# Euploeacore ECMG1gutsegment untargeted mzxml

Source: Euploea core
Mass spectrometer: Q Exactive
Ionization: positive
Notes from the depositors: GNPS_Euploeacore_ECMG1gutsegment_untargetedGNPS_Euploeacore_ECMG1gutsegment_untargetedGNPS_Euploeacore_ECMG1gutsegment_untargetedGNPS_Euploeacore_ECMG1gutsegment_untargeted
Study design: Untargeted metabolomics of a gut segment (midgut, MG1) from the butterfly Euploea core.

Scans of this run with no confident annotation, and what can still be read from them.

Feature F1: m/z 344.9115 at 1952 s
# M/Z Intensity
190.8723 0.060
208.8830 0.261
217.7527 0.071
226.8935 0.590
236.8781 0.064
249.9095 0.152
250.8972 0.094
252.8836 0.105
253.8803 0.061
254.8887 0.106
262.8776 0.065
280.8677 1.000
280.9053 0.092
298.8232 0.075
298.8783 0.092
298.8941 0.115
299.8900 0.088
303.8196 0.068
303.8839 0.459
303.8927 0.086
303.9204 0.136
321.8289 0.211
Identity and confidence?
Reads as inorganic or metal-containing ion. Confidence 0.65.

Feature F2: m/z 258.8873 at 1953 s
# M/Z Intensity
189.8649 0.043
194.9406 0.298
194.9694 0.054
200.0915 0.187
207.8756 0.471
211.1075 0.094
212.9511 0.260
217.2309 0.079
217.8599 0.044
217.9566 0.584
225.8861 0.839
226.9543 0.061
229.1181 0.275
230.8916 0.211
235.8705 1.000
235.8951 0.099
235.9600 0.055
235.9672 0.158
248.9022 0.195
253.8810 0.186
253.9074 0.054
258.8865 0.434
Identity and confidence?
Reads as inorganic or metal-containing ion. Confidence 0.80.

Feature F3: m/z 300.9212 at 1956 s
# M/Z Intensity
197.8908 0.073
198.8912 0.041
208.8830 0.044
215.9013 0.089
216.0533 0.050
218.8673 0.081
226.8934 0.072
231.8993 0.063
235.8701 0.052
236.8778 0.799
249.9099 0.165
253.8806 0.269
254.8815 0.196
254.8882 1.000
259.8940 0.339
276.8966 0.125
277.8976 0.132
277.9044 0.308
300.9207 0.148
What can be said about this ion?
Reads as inorganic or metal-containing ion. Confidence 0.80.
